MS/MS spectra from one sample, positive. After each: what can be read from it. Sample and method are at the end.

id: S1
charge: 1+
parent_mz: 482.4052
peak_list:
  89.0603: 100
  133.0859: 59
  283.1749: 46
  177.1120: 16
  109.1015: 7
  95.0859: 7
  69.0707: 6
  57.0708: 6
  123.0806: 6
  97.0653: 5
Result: C25H56NO7+; most likely C25H52O7 as [M+NH4]+. No structure assigned. Estimated probability 0.85. Observed at 862 s.
Assigned peaks: 57.0708 C4H9+ | 69.0707 C5H9+ | 95.0859 C7H11+ | 97.0653 C6H9O+ | 109.1015 C8H13+
Candidates for C25H52O7 [M+NH4]+, with the chance of each: CCCCCCCCCCCCCOCCOCCOCCOCCOCCOCCO 0.13 | CCCCCCCCCCCC(C)OCCOCCOCCOCCOCCOCCO (in silico) 0.07 | other 0.80

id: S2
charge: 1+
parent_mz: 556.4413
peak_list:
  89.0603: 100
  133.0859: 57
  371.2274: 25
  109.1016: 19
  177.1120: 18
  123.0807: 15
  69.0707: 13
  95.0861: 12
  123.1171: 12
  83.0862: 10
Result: C28H62NO9+; most likely C28H58O9 as [M+NH4]+. No structure assigned. A better scan would help confirm this. Estimated probability 0.81. Observed at 860 s.
Assigned peaks: 69.0707 C5H9+ | 83.0862 C6H11+ | 89.0603 C4H9O2+ | 95.0861 C7H11+ | 109.1016 C8H13+ | 123.1171 C9H15+ | 177.1120 C8H17O4+ | 371.2274 C16H35O9+
Candidates for C28H58O9 [M+NH4]+, with the chance of each: Octaethylene glycol monododecyl ether, CCCCCCCCCCCCOCCOCCOCCOCCOCCOCCOCCOCCO 0.40 | CCCCCCOCCOCCOCCOCCOCCOCCOCCOCCOCCCCCC 0.03 | other 0.57

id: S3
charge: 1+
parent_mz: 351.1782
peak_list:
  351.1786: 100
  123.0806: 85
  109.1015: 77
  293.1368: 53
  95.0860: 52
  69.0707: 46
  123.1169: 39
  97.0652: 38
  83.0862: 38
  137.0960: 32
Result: Low-mass fragments fit 123.1169 C9H15+, 109.1015 C8H13+, 97.0652 C6H9O+, 95.0860 C7H11+, 83.0862 C6H11+, 69.0707 C5H9+. Ranked ion formulas (unconfirmed): C17H28NaO6+ 0.19. Observed at 861 s.

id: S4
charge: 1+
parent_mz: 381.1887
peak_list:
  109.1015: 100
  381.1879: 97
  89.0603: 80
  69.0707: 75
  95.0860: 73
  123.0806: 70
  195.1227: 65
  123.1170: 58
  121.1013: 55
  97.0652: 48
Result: C18H30NaO7+; most likely C18H30O7 as [M+Na]+. No structure assigned. Another ion of the same compound would help confirm this. Estimated probability 0.75. Observed at 863 s.
Assigned peaks: 69.0707 C5H9+ | 89.0603 C4H9O2+ | 95.0860 C7H11+ | 97.0652 C6H9O+ | 109.1015 C8H13+ | 123.1170 C9H15+ | 195.1227 C8H19O5+ | 381.1879 C18H30NaO7+ precursor

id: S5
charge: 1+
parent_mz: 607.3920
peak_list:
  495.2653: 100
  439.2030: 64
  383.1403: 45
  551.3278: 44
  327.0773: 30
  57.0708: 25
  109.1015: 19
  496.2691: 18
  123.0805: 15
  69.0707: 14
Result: C38H56O4P+; most likely C38H55O4P as [M+H]+. No structure assigned. Observed at 861 s.

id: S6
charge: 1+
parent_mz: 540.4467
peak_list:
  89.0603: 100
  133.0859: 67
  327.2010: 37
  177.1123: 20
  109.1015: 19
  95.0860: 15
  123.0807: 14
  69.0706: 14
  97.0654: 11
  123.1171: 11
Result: Low-mass fragments fit 123.1171 C9H15+, 109.1015 C8H13+, 97.0654 C6H9O+, 95.0860 C7H11+, 89.0603 C4H9O2+, 69.0706 C5H9+. Commonly read as 89.0603 (polyethylene glycol unit), though other structures fit. Observed at 862 s.

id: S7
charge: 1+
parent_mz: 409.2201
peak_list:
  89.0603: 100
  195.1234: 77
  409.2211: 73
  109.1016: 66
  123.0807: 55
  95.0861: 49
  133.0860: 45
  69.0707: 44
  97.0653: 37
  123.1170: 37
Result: C20H34NaO7+; most likely C20H34O7 as [M+Na]+. No structure assigned. Estimated probability 0.88. Observed at 860 s.
Assigned peaks: 69.0707 C5H9+ | 89.0603 C4H9O2+ | 95.0861 C7H11+ | 97.0653 C6H9O+ | 109.1016 C8H13+ | 123.1170 C9H15+ | 195.1234 C8H19O5+ | 409.2211 C20H34NaO7+ precursor

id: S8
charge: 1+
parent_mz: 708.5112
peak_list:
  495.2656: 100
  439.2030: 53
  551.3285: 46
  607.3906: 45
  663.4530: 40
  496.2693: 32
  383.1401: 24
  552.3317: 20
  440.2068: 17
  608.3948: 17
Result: Unknown. Observed at 863 s.

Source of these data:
Listed for the study as a whole: Synechococcus, environmental samples
MS platform: Q Exactive
Run details: method: Pos mode, MS2
Study: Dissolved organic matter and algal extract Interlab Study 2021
Tags: Marine water, Phytoplankton
